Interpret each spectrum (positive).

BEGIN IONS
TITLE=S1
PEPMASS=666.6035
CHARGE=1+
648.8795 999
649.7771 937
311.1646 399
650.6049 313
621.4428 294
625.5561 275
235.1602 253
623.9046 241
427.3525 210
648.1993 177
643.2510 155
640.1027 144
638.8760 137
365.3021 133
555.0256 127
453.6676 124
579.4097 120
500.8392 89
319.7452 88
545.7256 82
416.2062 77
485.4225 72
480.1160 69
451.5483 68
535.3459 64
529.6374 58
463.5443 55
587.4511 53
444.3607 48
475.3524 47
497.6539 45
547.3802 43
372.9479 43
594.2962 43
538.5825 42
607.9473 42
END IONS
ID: Best ion formula, uncertain: C41H80NO5+. Much of the strong signal is not assigned to this ion. RT 6174 s. Collision energy 35.

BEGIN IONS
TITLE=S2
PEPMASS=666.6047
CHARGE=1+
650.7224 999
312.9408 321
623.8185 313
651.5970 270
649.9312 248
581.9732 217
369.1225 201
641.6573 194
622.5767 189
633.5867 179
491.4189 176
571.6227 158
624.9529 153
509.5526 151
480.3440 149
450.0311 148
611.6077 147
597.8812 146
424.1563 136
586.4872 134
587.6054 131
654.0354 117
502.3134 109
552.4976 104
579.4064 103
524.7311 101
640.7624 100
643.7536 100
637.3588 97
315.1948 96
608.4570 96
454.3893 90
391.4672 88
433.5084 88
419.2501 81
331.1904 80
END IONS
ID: Best ion formula, uncertain: C41H80NO5+. This scan alone may not settle the call. Much of the strong signal is not assigned to this ion. RT 6183 s. Collision energy 35.

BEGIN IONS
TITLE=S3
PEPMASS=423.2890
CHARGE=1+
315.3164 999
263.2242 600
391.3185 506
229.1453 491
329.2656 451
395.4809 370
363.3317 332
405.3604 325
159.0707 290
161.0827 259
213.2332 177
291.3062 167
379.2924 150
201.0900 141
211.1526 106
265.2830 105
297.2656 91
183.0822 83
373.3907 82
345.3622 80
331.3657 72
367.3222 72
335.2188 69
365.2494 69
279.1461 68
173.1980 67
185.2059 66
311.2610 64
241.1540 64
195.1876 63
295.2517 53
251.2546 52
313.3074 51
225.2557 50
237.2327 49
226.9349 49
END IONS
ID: Best ion formula, uncertain: C28H39O3+. This scan alone may not settle the call. Much of the strong signal is not assigned to this ion. RT 6187 s. Collision energy 35.

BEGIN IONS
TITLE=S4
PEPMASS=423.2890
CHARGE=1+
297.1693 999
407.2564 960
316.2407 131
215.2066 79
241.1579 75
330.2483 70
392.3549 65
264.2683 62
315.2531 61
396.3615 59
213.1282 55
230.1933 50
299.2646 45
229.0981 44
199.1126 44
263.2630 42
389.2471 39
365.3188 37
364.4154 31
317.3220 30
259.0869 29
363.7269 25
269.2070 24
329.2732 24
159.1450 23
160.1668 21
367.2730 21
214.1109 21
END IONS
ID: Best ion formula, uncertain: C28H39O3+. This scan alone may not settle the call. RT 6188 s. Collision energy 35.
Assigned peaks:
  m/z 407.2564 C27H35O3+ (loss of CH4)
  m/z 316.2407 C21H32O2+•
  m/z 241.1579 C17H21O+ (loss of C11H18O2)
  m/z 213.1282 C15H17O+
  m/z 199.1126 C14H15O+

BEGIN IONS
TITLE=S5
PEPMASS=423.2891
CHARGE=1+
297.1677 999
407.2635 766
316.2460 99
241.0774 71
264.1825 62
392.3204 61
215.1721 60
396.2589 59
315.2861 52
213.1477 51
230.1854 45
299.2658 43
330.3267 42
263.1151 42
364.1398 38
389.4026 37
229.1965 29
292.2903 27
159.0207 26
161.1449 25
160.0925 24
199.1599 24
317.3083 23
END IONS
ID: Best ion formula, uncertain: C28H39O3+. This scan alone may not settle the call. Much of the strong signal is not assigned to this ion. RT 6192 s. Collision energy 35.

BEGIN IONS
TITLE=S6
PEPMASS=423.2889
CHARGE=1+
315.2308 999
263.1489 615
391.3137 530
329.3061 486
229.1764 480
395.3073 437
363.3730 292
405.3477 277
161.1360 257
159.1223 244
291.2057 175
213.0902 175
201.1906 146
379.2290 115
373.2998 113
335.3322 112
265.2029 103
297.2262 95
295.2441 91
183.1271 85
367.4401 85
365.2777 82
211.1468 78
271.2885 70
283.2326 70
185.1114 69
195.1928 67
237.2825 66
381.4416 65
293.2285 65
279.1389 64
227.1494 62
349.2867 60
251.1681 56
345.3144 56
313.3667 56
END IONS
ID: Best ion formula, uncertain: C28H39O3+. Much of the strong signal is not assigned to this ion. RT 6196 s. Collision energy 35.

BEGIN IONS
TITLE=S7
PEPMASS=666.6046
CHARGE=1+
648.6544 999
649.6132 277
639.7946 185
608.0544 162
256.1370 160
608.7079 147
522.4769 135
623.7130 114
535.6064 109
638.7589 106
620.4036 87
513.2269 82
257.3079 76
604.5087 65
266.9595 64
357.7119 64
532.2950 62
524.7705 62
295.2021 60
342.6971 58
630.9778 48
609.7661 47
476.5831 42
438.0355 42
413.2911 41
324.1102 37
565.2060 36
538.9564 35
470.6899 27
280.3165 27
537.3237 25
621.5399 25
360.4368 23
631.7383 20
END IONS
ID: Likely inorganic or metal-containing ion. RT 6196 s. Collision energy 35.

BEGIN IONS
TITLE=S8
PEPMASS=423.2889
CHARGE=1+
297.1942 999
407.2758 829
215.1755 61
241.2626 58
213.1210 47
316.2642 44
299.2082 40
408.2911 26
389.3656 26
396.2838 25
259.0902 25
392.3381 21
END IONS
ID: Best ion formula, uncertain: C28H39O3+. This scan alone may not settle the call. Much of the strong signal is not assigned to this ion. RT 6196 s. Collision energy 35.

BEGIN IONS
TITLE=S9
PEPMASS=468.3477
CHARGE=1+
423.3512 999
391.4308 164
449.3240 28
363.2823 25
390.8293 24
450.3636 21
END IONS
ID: Formula candidates: C30H46NO3+ (47% of fragment height). If right, neutral C30H45NO3, [M+H]+. RT 6197 s. Collision energy 35.

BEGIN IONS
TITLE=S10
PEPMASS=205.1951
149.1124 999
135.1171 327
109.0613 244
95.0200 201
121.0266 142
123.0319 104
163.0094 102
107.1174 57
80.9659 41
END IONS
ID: Best ion formula, uncertain: C15H25+. Much of the strong signal is not assigned to this ion. RT 6224 s. Collision energy 35.

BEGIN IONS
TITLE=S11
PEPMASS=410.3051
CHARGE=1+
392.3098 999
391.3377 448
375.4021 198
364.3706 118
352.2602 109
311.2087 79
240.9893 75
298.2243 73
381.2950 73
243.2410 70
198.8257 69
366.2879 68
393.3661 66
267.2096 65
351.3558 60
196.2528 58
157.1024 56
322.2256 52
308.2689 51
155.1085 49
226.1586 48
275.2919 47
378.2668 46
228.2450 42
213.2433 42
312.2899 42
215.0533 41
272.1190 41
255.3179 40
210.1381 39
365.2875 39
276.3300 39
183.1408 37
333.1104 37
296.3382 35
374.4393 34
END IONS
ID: Best ion formula, uncertain: C27H40NO2+. Much of the strong signal is not assigned to this ion. RT 6240 s. Collision energy 35.

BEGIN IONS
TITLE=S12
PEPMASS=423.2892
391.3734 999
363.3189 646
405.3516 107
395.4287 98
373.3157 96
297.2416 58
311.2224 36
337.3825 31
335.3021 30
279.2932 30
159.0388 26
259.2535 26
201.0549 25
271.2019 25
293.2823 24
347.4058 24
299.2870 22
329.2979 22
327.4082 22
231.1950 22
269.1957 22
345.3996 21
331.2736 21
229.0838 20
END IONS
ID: Best ion formula, uncertain: C28H39O3+. This scan alone may not settle the call. Much of the strong signal is not assigned to this ion. RT 6246 s. Collision energy 35.

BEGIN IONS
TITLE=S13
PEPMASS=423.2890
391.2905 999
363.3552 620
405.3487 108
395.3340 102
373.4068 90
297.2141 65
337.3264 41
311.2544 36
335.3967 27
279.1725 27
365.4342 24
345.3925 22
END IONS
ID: Best ion formula, uncertain: C28H39O3+. This scan alone may not settle the call. Much of the strong signal is not assigned to this ion. RT 6247 s. Collision energy 35.

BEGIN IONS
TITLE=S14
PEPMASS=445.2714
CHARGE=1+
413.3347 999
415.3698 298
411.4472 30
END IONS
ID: Best ion formula, uncertain: C28H38NaO3+. Another ion of the same compound would help confirm this. Much of the strong signal is not assigned to this ion. RT 6247 s. Collision energy 35.

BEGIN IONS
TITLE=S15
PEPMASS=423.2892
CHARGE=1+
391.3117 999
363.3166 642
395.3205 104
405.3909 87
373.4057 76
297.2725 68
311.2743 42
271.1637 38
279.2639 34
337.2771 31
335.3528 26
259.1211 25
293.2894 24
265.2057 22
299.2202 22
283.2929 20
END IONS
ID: Best ion formula, uncertain: C28H39O3+. This scan alone may not settle the call. Much of the strong signal is not assigned to this ion. RT 6249 s. Collision energy 35.

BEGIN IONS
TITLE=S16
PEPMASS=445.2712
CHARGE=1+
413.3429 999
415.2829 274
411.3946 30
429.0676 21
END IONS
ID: Best ion formula, uncertain: C28H38NaO3+. Another ion of the same compound would help confirm this. Much of the strong signal is not assigned to this ion. RT 6250 s. Collision energy 35.

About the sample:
Listed for the study as a whole: Petroselinum crispum, blank sample
Mass spectrometer: LTQ-FT (Thermo Fisher Scientific)
This injection: cultivar: Paramount; tissue: root; treatment: cultivation shelf grown; organism: Petroselinum crispum
Study: LC-MS analysis of parsley
Accession: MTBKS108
